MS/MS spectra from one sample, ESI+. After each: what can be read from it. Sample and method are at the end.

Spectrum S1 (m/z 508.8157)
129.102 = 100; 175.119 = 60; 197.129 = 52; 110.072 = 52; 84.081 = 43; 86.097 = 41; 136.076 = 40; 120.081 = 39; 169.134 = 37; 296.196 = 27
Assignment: Low-mass fragments fit 169.134 C9H17N2O+, 136.076 C8H10NO+, 84.081 C5H10N+. No formula scored well. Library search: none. Retention time: 3.1 min.

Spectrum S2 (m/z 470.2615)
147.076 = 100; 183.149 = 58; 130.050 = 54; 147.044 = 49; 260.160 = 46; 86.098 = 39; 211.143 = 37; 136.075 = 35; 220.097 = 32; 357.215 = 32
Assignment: Ion formula probably C20H40NO11+. The call may need more than this one scan. Some main peaks are unassigned, so the spectrum may be mixed. Retention time: 2.8 min.

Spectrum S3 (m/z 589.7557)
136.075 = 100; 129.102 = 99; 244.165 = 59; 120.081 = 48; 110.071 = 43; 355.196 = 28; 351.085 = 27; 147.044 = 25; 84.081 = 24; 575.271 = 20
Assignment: Low-mass fragments fit 110.071 C5H8N3+, 84.081 C5H10N+. No formula scored well. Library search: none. Retention time: 3.0 min.

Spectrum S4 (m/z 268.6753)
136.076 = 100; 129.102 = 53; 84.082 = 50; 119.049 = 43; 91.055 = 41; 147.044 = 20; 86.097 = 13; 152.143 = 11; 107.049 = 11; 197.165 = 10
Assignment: No formula scored well. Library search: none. Retention time: 3.1 min.

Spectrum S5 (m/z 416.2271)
202.107 = 100 <C9H16NO4+>; 216.122 = 34; 145.049 = 29 <C6H9O4+>; 123.117 = 23 <C9H15+>; 129.102 = 17; 416.229 = 13 <C20H34NO8+ (precursor)>; 159.065 = 13 <C7H11O4+>; 136.075 = 13 <C8H10NO+>; 86.097 = 12 <C5H12N+>; 203.111 = 9
Assignment: C20H34NO8+; most likely C20H33NO8 as [M+H]+. No structure assigned. (p = 0.89). Retention time: 2.9 min.
Candidates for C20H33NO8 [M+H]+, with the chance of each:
COC(=O)CCC(=O)OC1CC(C)(C)N(CCOC(=O)CCC(=O)O)C(C)(C)C1 (in silico) 0.21
not listed 0.79

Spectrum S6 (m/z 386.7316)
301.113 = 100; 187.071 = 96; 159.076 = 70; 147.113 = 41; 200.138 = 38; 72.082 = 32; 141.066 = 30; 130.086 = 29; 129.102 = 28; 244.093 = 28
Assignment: Low-mass fragments fit 159.076 C6H11N2O3+, 147.113 C6H15N2O2+, 141.066 C6H9N2O2+, 130.086 C6H12NO2+. No formula scored well. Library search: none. Retention time: 2.9 min.

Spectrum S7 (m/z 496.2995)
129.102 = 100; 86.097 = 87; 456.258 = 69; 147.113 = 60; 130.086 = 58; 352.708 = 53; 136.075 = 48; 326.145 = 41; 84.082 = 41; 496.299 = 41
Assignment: Low-mass fragments fit 147.113 C6H15N2O2+, 130.086 C6H12NO2+. No formula scored well. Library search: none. Retention time: 2.8 min.

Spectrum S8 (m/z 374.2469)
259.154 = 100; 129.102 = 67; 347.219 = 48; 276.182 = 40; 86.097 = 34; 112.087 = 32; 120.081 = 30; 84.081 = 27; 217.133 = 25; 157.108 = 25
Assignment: Low-mass fragments fit 157.108 C6H13N4O+, 112.087 C5H10N3+, 86.097 C5H12N+, 84.081 C5H10N+. No formula scored well. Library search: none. Retention time: 3.0 min.

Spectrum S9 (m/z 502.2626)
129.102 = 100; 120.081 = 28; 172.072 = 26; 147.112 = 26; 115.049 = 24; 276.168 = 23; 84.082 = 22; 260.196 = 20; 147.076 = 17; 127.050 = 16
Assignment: Low-mass fragments fit 172.072 C6H10N3O3+, 147.076 C5H11N2O3+, 127.050 C5H7N2O2+. No formula scored well. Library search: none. Retention time: 3.2 min.

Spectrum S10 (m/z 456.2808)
266.149 = 100 <C13H20N3O3+>; 308.160 = 100 <C15H22N3O4+>; 183.149 = 90 <C10H19N2O+>; 221.128 = 84 <C12H17N2O2+>; 195.076 = 76 <C9H11N2O3+>; 422.228 = 69; 220.144 = 59 <C12H18N3O+>; 325.186 = 56; 125.070 = 50 <C6H9N2O+>; 211.144 = 44 <C11H19N2O2+>
Assignment: C21H38N5O6+; most likely C21H37N5O6 as [M+H]+. No structure assigned. A better scan would help confirm this. (p = 0.89). Retention time: 3.2 min.
Candidates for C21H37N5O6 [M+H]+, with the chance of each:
CC(C)CC(NC(=O)C(CC(C)C)NC(=O)C1CCCN1C(=O)C(N)CC(N)=O)C(=O)O (in silico) 0.05
CCC(C)C(NC(=O)C(CC(C)C)NC(=O)C1CCCN1C(=O)C(N)CC(N)=O)C(=O)O (in silico) 0.03
CCC(C)C(NC(=O)C1CCCN1C(=O)C(N)CC(N)=O)C(=O)NC(CC(C)C)C(=O)O (in silico) 0.03
not listed 0.89

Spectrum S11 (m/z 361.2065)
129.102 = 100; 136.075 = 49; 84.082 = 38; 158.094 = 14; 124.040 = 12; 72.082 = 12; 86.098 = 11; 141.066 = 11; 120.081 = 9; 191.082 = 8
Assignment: Low-mass fragments fit 141.066 C6H9N2O2+, 124.040 C6H6NO2+. No formula scored well. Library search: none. Retention time: 3.1 min.

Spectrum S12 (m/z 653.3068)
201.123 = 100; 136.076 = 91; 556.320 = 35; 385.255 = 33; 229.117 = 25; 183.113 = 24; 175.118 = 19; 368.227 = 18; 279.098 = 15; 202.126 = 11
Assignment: Low-mass fragments fit 136.076 C8H10NO+. No formula scored well. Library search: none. Retention time: 2.9 min.

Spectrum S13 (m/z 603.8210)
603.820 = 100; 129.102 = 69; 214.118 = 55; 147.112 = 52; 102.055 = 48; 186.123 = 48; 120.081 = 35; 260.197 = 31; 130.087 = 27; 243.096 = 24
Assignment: Low-mass fragments fit 102.055 C4H8NO2+. No formula scored well. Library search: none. Retention time: 3.1 min.

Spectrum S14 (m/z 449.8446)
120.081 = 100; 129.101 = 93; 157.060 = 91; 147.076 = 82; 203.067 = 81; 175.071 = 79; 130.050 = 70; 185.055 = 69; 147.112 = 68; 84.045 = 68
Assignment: Low-mass fragments fit 147.076 C5H11N2O3+, 130.050 C5H8NO3+, 84.045 C4H6NO+. No formula scored well. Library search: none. Retention time: 2.9 min.

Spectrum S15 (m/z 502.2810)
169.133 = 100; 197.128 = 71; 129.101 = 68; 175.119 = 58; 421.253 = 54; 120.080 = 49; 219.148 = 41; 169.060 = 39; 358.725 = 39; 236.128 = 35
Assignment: No formula scored well. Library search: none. Retention time: 3.2 min.

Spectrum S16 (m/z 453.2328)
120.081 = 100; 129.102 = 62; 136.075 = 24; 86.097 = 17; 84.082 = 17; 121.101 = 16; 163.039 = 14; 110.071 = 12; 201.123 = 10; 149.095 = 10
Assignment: Low-mass fragments fit 136.075 C8H10NO+, 121.101 C9H13+, 110.071 C5H8N3+. No formula scored well. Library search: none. Retention time: 3.0 min.

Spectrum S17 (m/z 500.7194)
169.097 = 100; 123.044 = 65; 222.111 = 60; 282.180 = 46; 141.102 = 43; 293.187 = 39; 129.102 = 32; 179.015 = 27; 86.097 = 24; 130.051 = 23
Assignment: Low-mass fragments fit 141.102 C7H13N2O+, 123.044 C7H7O2+, 86.097 C5H12N+. No formula scored well. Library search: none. Retention time: 3.0 min.

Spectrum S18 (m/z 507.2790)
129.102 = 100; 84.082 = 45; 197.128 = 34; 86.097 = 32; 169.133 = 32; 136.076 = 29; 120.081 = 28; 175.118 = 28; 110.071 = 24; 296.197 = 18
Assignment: Low-mass fragments fit 136.076 C8H10NO+, 110.071 C5H8N3+. No formula scored well. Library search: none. Retention time: 3.1 min.

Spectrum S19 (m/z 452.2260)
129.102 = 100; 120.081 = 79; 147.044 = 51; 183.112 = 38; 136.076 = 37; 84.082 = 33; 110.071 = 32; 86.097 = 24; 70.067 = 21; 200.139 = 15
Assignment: Low-mass fragments fit 136.076 C8H10NO+, 110.071 C5H8N3+. No formula scored well. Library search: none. Retention time: 2.9 min.

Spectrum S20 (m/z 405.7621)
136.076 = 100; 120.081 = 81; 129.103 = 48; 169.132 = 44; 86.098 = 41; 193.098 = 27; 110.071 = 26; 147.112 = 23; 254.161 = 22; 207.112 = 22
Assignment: Low-mass fragments fit 147.112 C6H15N2O2+, 136.076 C8H10NO+, 110.071 C5H8N3+. No formula scored well. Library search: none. Retention time: 3.0 min.

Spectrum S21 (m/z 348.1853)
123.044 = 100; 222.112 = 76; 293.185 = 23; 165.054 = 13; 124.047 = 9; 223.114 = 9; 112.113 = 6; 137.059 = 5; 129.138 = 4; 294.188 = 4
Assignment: Low-mass fragments fit 123.044 C7H7O2+, 112.113 C7H14N+. No formula scored well. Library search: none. Retention time: 3.2 min.

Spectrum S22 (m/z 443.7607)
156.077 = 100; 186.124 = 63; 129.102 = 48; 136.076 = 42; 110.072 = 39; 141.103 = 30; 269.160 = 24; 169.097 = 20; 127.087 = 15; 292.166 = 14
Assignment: Low-mass fragments fit 169.097 C8H13N2O2+, 141.103 C7H13N2O+, 136.076 C8H10NO+, 127.087 C6H11N2O+, 110.072 C5H8N3+. No formula scored well. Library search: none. Retention time: 2.9 min.

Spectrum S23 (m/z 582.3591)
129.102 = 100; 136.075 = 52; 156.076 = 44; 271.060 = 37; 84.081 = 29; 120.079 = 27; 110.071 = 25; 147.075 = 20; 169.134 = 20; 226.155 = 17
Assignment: Low-mass fragments fit 84.081 C5H10N+. No formula scored well. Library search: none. Retention time: 3.2 min.

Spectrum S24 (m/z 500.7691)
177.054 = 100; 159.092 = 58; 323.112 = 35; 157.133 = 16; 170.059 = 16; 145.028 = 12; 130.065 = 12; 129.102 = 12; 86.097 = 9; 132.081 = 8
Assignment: Low-mass fragments fit 159.092 C10H11N2+, 132.081 C9H10N+, 130.065 C9H8N+. No formula scored well. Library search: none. Retention time: 3.0 min.

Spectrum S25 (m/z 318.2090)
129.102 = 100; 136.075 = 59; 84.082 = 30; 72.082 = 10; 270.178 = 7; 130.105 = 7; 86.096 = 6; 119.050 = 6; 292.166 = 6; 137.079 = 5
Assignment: Low-mass fragments fit 86.096 C5H12N+. No formula scored well. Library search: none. Retention time: 3.2 min.

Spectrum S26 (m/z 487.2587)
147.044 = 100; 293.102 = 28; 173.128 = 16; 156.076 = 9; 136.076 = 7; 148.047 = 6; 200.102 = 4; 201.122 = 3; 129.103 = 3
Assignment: Low-mass fragments fit 173.128 C8H17N2O2+, 156.076 C6H10N3O2+, 136.076 C8H10NO+. No formula scored well. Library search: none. Retention time: 2.9 min.

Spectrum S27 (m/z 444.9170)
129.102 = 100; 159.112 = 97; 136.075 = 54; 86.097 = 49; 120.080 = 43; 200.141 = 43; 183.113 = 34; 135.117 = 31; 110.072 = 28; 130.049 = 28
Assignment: Low-mass fragments fit 135.117 C10H15+. No formula scored well. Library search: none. Retention time: 3.1 min.

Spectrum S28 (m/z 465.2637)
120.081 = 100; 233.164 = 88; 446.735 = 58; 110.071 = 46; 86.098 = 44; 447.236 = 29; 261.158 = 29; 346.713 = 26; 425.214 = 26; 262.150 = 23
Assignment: Low-mass fragments fit 110.071 C5H8N3+. No formula scored well. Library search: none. Retention time: 3.1 min.

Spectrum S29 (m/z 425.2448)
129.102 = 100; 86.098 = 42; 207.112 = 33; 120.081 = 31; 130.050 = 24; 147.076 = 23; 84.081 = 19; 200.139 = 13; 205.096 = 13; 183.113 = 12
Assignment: Low-mass fragments fit 147.076 C5H11N2O3+, 130.050 C5H8NO3+, 84.081 C5H10N+. No formula scored well. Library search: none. Retention time: 2.9 min.

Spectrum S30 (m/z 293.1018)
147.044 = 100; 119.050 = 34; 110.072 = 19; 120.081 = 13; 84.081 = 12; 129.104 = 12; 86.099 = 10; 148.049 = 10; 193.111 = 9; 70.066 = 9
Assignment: Losses from the precursor: C6H10O4 to 147.044. Low-mass fragments fit 84.081 C5H10N+, 70.066 C4H8N+. No formula scored well. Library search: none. Retention time: 2.8 min.

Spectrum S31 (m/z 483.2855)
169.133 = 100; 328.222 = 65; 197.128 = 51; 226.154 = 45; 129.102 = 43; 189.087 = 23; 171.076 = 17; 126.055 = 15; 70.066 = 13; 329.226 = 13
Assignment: Low-mass fragments fit 171.076 C7H11N2O3+. No formula scored well. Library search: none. Retention time: 3.2 min.

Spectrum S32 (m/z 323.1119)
177.054 = 100 <C10H9O3+>; 145.028 = 86 <C9H5O2+>; 117.034 = 20 <C8H5O+>; 149.059 = 19 <C9H9O2+>; 146.031 = 9; 178.059 = 9
Assignment: [M+H-H2O]+ of C16H20O8; a weak lead is COc1cc(C=CC(=O)OC2C(C)OC(O)C(O)C2O)ccc1O or something close to it. (p = 0.52). Retention time: 3.1 min.
Candidates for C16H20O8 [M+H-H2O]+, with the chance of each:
COc1cc(C=CC(=O)OC2C(C)OC(O)C(O)C2O)ccc1O 0.40
COc1cc(C=CC(=O)OC2C(O)C(C)OC(O)C2O)ccc1O 0.06
COc1cc(C=CC(=O)OC2C(O)OC(C)C(O)C2O)ccc1O 0.06
not listed 0.48

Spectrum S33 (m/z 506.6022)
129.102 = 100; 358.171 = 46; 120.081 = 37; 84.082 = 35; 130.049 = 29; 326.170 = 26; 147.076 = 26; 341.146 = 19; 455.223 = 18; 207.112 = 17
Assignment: Low-mass fragments fit 130.049 C5H8NO3+. No formula scored well. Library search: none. Retention time: 3.2 min.

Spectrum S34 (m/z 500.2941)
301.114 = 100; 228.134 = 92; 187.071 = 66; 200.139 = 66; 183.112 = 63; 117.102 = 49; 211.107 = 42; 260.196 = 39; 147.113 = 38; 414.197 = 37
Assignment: Low-mass fragments fit 147.113 C6H15N2O2+, 117.102 C5H13N2O+. No formula scored well. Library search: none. Retention time: 3.1 min.

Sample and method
Organism: Solanum tuberosum
Acquired on: maXis
Preparation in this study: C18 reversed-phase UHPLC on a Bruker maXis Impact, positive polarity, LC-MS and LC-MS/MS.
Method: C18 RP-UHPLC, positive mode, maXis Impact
Dataset: Food potato 2018
Accession: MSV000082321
